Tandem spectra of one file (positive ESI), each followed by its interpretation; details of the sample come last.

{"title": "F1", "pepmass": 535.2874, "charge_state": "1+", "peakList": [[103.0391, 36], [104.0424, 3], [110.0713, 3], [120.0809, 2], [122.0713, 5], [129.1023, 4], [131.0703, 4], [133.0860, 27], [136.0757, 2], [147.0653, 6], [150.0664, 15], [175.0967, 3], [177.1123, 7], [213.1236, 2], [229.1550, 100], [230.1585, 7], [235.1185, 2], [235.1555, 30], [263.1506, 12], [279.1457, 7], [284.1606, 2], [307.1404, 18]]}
Fragments with one fitting formula: 147.0653 C6H11O4+, 133.0860 C6H13O3+, 103.0391 C4H7O3+. It comes off at 167 s.

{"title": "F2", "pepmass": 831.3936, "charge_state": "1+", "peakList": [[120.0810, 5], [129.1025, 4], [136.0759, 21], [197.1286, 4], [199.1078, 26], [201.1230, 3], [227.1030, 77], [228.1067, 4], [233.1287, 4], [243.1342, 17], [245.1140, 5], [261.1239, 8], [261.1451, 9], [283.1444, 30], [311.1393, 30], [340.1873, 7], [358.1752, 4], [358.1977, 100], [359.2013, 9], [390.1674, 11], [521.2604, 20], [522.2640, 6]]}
[M+H]+ of C43H54N6O11; a weak lead is CC(C)CC(NC(=O)C(CCC(=O)O)NC(=O)C1CCCN1C(=O)C(Cc1ccc(O)cc1)NC(=O)C(Cc1ccccc1)NC(=O)C(N)Cc1ccc(O)cc1)C(=O)O or something close to it. It comes off at 227 s.
Fragment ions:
- 521.2604 C25H37N4O8+
- 358.1977 C16H28N3O6+
- 340.1873 C16H26N3O5+
- 311.1393 C18H19N2O3+
- 283.1444 C17H19N2O2+
- 261.1239 C14H17N2O3+
- 243.1342 C11H19N2O4+
- 233.1287 C13H17N2O2+
- 227.1030 C10H15N2O4+
- 199.1078 C9H15N2O3+
- 136.0759 C8H10NO+
Candidates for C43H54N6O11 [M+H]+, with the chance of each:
- CC(C)CC(NC(=O)C(CCC(=O)O)NC(=O)C1CCCN1C(=O)C(Cc1ccc(O)cc1)NC(=O)C(Cc1ccccc1)NC(=O)C(N)Cc1ccc(O)cc1)C(=O)O, p=38%
- something else, p=62%

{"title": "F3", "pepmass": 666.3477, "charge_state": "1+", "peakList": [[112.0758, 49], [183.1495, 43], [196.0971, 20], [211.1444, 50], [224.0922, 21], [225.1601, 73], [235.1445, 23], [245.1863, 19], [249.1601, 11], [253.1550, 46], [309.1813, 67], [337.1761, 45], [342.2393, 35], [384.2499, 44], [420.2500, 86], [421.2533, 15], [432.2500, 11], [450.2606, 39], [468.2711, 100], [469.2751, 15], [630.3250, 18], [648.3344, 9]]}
Fragments with one fitting formula: 112.0758 C6H10NO+. It comes off at 185 s.

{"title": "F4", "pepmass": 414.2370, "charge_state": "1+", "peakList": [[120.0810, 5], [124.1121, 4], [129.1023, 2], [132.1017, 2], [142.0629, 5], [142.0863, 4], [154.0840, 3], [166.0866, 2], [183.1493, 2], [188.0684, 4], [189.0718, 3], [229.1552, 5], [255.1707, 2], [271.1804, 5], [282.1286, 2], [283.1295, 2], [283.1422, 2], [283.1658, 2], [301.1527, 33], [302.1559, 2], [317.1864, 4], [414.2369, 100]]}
[M+Na]+ of C21H33N3O4; a weak lead is Phe-Leu-Leu, CC(C)CC(NC(=O)C(CC(C)C)NC(=O)C(N)Cc1ccccc1)C(=O)O or something close to it. Class: Polypeptides. Another ion of the same compound would help confirm this. It comes off at 216 s.
Fragment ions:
- 414.2369 C21H33N3NaO4+ precursor
- 317.1864 C18H25N2O3+ (C3H8NNaO lost)
- 301.1527 C15H22N2NaO3+
- 283.1658 C14H23N2O4+
- 283.1422 C15H20N2NaO2+
- 271.1804 C17H23N2O+
- 255.1707 C13H23N2O3+
- 229.1552 C11H21N2O3+
- 188.0684 C9H11NNaO2+
- 183.1493 C10H19N2O+
- 166.0866 C9H12NO2+
- 154.0840 C6H13NNaO2+
- 142.0863 C7H12NO2+
- 142.0629 C8H9NNa+
- 132.1017 C6H14NO2+
- 124.1121 C8H14N+

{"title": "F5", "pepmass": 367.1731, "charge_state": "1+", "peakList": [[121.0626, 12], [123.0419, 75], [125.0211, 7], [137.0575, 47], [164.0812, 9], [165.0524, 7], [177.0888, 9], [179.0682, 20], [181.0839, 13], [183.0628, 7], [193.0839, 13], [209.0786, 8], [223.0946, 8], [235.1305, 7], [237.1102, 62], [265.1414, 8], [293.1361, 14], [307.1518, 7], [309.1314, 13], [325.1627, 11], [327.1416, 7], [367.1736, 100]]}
C17H28NaO7+; most likely C17H28O7 as [M+Na]+. No structure assigned. It comes off at 576 s.
Fragment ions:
- 367.1736 C17H28NaO7+ precursor
- 327.1416 C14H24NaO7+ (C3H4 lost)
- 325.1627 C15H26NaO6+ (C2H2O lost)
- 309.1314 C14H22NaO6+ (C3H6O lost)
- 307.1518 C15H24NaO5+ (C2H4O2 lost)
- 293.1361 C14H22NaO5+ (C3H6O2 lost)
- 265.1414 C13H22NaO4+
- 237.1102 C11H18NaO4+
- 235.1305 C12H20NaO3+
- 223.0946 C10H16NaO4+
- 209.0786 C9H14NaO4+
- 193.0839 C9H14NaO3+
- 183.0628 C7H12NaO4+
- 181.0839 C8H14NaO3+
- 179.0682 C8H12NaO3+
- 177.0888 C9H14NaO2+
- 165.0524 C7H10NaO3+
- 137.0575 C6H10NaO2+
- 125.0211 C4H6NaO3+
- 123.0419 C5H8NaO2+
- 121.0626 C6H10NaO+

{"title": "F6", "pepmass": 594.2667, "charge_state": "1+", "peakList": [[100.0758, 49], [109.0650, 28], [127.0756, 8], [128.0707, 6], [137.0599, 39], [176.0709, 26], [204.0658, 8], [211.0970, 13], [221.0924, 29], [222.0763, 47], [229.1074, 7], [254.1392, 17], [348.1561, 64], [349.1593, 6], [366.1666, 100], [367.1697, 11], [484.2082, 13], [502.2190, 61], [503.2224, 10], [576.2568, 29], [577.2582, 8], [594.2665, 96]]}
Candidate ion formulas, none certain: C28H40N3O11+ (score 0.26, explains 97%). Precursor loses H2O to 576.2568. Fragments with one fitting formula: 128.0707 C6H10NO2+, 127.0756 C7H11O2+, 109.0650 C7H9O+, 100.0758 C5H10NO+. It comes off at 279 s.

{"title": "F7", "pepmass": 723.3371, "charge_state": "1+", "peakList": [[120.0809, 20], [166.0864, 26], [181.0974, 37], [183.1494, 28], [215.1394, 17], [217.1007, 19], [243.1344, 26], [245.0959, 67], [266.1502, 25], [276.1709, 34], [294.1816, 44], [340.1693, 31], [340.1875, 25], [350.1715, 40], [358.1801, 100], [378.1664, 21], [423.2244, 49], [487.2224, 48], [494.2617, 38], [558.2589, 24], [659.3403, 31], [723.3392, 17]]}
C33H51N6O10S+; most likely C33H50N6O10S as [M+H]+. No structure assigned. It comes off at 175 s.
Fragment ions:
- 723.3392 C33H51N6O10S+ precursor
- 659.3403 C32H47N6O9+ (CH4OS lost)
- 487.2224 C21H35N4O7S+
- 350.1715 C17H24N3O5+
- 340.1875 C16H26N3O5+
- 294.1816 C15H24N3O3+
- 276.1709 C15H22N3O2+
- 266.1502 C13H20N3O3+
- 243.1344 C11H19N2O4+
- 215.1394 C10H19N2O3+
- 183.1494 C10H19N2O+
- 181.0974 C9H13N2O2+
- 166.0864 C9H12NO2+

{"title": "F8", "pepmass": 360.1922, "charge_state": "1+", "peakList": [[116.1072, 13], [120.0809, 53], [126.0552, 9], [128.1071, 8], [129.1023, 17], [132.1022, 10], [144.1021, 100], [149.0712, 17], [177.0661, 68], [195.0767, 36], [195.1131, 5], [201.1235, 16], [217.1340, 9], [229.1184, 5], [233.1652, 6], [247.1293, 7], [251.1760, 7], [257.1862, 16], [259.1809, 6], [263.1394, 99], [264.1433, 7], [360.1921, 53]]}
C19H26N3O4+; most likely C19H25N3O4 as [M+H]+. No structure assigned. This scan alone may not settle the call. It comes off at 192 s.
Fragment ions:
- 360.1921 C19H26N3O4+ precursor
- 263.1394 C14H19N2O3+ (C5H7NO lost)
- 259.1809 C16H23N2O+
- 251.1760 C14H23N2O2+
- 233.1652 C14H21N2O+
- 229.1184 C10H17N2O4+
- 217.1340 C13H17N2O+
- 201.1235 C9H17N2O3+
- 195.1131 C10H15N2O2+
- 195.0767 C9H11N2O3+
- 177.0661 C9H9N2O2+
- 149.0712 C8H9N2O+
- 144.1021 C7H14NO2+
- 132.1022 C6H14NO2+
- 128.1071 C7H14NO+
- 126.0552 C6H8NO2+
- 116.1072 C6H14NO+
Candidates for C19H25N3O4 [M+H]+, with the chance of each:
- Pro-Pro-Phe, O=C(O)C(Cc1ccccc1)NC(=O)C1CCCN1C(=O)C1CCCN1, p=45%
- something else, p=55%

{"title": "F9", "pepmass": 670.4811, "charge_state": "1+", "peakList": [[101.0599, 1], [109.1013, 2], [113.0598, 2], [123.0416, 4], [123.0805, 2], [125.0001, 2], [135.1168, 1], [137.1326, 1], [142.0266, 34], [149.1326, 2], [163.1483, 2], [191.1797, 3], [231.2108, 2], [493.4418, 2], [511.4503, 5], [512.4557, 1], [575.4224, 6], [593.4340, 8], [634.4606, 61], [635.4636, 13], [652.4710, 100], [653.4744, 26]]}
Candidate ion formulas, none certain: C39H64N3O6+ (score 0.11, explains 88%). Precursor loses H2O to 652.4710, 2 H2O to 634.4606. It comes off at 437 s.

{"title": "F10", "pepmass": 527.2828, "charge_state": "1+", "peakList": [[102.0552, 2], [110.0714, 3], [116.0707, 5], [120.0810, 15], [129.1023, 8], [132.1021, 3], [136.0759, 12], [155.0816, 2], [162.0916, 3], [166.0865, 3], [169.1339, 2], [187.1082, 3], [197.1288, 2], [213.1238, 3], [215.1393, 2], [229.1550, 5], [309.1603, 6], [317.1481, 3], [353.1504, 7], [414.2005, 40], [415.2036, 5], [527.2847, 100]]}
Best ion formula, uncertain: C26H40N4NaO6+. Another ion of the same compound would help confirm this. It comes off at 183 s.
Fragment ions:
- 527.2847 C26H40N4NaO6+ precursor
- 414.2005 C20H29N3NaO5+
- 317.1481 C15H22N2NaO4+
- 309.1603 C19H21N2O2+
- 229.1550 C11H21N2O3+
- 215.1393 C10H19N2O3+
- 213.1238 C10H17N2O3+
- 197.1288 C10H17N2O2+
- 187.1082 C8H15N2O3+
- 169.1339 C9H17N2O+
- 166.0865 C9H12NO2+
- 162.0916 C10H12NO+
- 155.0816 C7H11N2O2+
- 136.0759 C8H10NO+
- 132.1021 C6H14NO2+
- 116.0707 C5H10NO2+
- 110.0714 C5H8N3+
- 102.0552 C4H8NO2+

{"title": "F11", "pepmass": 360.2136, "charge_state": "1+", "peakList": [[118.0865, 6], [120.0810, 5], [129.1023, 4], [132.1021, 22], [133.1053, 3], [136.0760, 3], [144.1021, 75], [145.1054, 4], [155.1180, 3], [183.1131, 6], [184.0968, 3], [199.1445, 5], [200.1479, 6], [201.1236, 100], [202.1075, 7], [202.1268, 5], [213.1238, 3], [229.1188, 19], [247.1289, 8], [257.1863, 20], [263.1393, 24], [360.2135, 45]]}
C16H30N3O6+; most likely C16H29N3O6 as [M+H]+. No structure assigned. It comes off at 197 s.
Fragment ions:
- 360.2135 C16H30N3O6+ precursor
- 263.1393 C14H19N2O3+ (C2H11NO3 lost)
- 257.1863 C13H25N2O3+
- 247.1289 C10H19N2O5+
- 229.1188 C10H17N2O4+
- 202.1075 C9H16NO4+
- 201.1236 C9H17N2O3+
- 199.1445 C10H19N2O2+
- 183.1131 C9H15N2O2+
- 144.1021 C7H14NO2+
- 132.1021 C6H14NO2+
- 118.0865 C5H12NO2+

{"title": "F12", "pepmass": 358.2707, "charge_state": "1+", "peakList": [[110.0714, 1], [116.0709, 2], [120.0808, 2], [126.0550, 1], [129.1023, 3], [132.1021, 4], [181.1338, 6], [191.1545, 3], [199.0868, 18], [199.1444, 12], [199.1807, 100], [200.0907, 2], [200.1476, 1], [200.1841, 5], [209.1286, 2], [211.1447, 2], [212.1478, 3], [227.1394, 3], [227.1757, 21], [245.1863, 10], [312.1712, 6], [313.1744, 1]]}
C18H36N3O4+; most likely C18H35N3O4 as [M+H]+. No structure assigned. It comes off at 178 s.
Fragment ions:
- 245.1863 C12H25N2O3+
- 227.1757 C12H23N2O2+
- 199.1807 C11H23N2O+
- 199.1444 C10H19N2O2+
- 181.1338 C10H17N2O+
Candidates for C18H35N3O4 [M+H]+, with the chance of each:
- Leu-leu-leu, CC(C)CC(N)C(=O)NC(CC(C)C)C(=O)NC(CC(C)C)C(=O)O, p=17%
- Ile-Ile-Ile, CCC(C)C(N)C(=O)NC(C(=O)NC(C(=O)O)C(C)CC)C(C)CC, p=3%
- something else, p=80%

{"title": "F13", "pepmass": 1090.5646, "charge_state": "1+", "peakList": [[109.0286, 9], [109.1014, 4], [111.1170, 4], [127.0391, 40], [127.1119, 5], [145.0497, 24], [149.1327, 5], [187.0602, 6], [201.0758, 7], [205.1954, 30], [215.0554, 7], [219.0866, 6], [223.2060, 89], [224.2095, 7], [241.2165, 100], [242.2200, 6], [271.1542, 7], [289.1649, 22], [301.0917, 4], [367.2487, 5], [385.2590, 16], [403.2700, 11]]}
Fragments with one fitting formula: 149.1327 C11H17+, 145.0497 C6H9O4+, 127.0391 C6H7O3+, 109.0286 C6H5O2+. It comes off at 426 s.

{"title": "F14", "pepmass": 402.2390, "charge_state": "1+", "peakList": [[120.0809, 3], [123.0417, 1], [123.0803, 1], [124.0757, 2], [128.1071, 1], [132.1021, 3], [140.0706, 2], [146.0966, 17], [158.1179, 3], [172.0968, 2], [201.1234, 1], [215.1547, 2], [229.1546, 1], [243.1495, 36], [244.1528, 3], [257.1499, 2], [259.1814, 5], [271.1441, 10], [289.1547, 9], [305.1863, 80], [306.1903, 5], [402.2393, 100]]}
Candidate ion formulas, none certain: C22H32N3O4+ (score 0.63, explains 89%). The first would be C22H31N3O4 as [M+H]+. Assuming C22H32N3O4+: assigned ions: 305.1863 C17H25N2O3+, 289.1547 C16H21N2O3+, 271.1441 C16H19N2O2+, 259.1814 C16H23N2O+, 243.1495 C15H19N2O+, 158.1179 C8H16NO2+, 146.0966 C10H12N+. It comes off at 217 s.

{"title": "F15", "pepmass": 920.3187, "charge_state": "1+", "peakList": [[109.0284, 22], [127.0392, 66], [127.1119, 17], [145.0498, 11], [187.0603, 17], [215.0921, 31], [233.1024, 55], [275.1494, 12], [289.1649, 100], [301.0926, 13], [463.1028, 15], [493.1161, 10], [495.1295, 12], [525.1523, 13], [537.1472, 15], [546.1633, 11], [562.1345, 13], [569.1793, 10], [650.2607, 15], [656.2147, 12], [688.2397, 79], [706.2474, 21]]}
Fragments with one fitting formula: 145.0498 C6H9O4+, 127.1119 C8H15O+, 127.0392 C6H7O3+, 109.0284 C6H5O2+. It comes off at 269 s.

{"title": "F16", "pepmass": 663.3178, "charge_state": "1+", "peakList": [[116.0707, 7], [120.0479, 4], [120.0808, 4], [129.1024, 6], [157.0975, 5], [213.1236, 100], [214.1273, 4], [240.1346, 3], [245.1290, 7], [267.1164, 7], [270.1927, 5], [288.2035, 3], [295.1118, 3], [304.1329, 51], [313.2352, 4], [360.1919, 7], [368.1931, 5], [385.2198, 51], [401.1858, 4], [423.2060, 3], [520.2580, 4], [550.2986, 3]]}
Fragments with one fitting formula: 116.0707 C5H10NO2+. It comes off at 202 s.

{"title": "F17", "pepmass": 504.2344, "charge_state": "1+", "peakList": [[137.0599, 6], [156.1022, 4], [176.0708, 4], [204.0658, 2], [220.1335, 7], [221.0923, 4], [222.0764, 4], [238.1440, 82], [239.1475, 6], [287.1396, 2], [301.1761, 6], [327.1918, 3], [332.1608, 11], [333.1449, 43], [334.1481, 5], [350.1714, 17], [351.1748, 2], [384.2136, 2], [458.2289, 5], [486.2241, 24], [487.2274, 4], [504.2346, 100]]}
C25H34N3O8+; most likely C25H33N3O8 as [M+H]+. No structure assigned. It comes off at 299 s.
Fragment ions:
- 504.2346 C25H34N3O8+ precursor
- 486.2241 C25H32N3O7+ (H2O lost)
- 458.2289 C24H32N3O6+ (CH2O2 lost)
- 350.1714 C17H24N3O5+
- 333.1449 C17H21N2O5+
- 332.1608 C17H22N3O4+
- 301.1761 C14H25N2O5+
- 238.1440 C13H20NO3+
- 222.0764 C11H12NO4+
- 221.0923 C11H13N2O3+
- 220.1335 C13H18NO2+
- 176.0708 C10H10NO2+
- 156.1022 C8H14NO2+
- 137.0599 C8H9O2+

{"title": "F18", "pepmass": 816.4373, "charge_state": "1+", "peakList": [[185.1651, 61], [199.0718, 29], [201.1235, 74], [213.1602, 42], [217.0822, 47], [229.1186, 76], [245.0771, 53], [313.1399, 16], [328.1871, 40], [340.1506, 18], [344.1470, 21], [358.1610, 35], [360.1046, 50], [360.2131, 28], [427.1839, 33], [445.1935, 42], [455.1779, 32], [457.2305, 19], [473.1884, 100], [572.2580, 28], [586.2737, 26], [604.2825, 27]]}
C36H62N7O14+; most likely C36H61N7O14 as [M+H]+. No structure assigned. It comes off at 209 s.
Fragment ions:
- 604.2825 C25H42N5O12+
- 586.2737 C25H40N5O11+
- 572.2580 C24H38N5O11+
- 457.2305 C20H33N4O8+
- 360.2131 C16H30N3O6+
- 358.1610 C15H24N3O7+
- 344.1470 C15H18N7O3+
- 245.0771 C9H13N2O6+
- 229.1186 C10H17N2O4+
- 217.0822 C8H13N2O5+
- 213.1602 C11H21N2O2+
- 201.1235 C9H17N2O3+
- 199.0718 C8H11N2O4+
- 185.1651 C10H21N2O+

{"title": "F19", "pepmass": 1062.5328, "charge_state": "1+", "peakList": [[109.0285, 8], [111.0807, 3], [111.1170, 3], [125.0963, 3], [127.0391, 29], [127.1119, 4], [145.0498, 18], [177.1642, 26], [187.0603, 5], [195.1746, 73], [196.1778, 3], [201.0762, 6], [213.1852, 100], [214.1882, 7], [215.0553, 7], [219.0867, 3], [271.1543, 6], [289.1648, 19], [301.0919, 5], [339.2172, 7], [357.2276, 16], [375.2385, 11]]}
Fragments with one fitting formula: 145.0498 C6H9O4+, 127.0391 C6H7O3+, 109.0285 C6H5O2+. It comes off at 393 s.

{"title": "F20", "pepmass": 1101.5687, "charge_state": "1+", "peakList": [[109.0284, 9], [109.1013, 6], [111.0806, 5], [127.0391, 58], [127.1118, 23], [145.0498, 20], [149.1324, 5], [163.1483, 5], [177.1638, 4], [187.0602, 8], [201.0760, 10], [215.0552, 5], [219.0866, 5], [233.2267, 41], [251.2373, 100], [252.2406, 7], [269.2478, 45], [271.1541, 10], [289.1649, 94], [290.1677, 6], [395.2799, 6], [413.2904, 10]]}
Fragments with one fitting formula: 163.1483 C12H19+, 149.1324 C11H17+, 145.0498 C6H9O4+, 127.1118 C8H15O+, 127.0391 C6H7O3+, 111.0806 C7H11O+, 109.1013 C8H13+, 109.0284 C6H5O2+. It comes off at 452 s.

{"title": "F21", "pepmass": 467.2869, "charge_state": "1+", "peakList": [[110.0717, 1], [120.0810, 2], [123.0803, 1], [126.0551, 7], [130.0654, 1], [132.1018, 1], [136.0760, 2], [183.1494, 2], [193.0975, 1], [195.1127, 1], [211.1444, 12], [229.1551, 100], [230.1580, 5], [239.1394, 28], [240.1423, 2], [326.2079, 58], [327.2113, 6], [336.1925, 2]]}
Candidate ion formulas, none certain: C23H39N4O6+ (score 0.40, explains 90%). Fragments with one fitting formula: 126.0551 C6H8NO2+. It comes off at 234 s.

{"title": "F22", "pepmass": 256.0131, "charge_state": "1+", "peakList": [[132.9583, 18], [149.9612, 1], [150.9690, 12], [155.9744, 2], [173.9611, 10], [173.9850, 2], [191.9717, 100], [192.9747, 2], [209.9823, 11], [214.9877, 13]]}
Likely inorganic or metal-containing ion. It comes off at 676 s.

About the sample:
Organism or sample type: Mycolicibacterium sp. BK556
MS platform: Q Exactive
Preparation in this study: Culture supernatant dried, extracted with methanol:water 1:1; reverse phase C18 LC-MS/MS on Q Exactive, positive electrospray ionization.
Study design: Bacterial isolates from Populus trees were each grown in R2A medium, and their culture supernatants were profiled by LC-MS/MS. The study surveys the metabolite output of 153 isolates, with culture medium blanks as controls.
Extract: methanol-water (1:1)
Strain: Mycolicibacterium sp. BK556
Method: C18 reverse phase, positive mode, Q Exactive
Medium: R2A
Material: culture supernatant
Title: Populus trees 153 microbial isolates
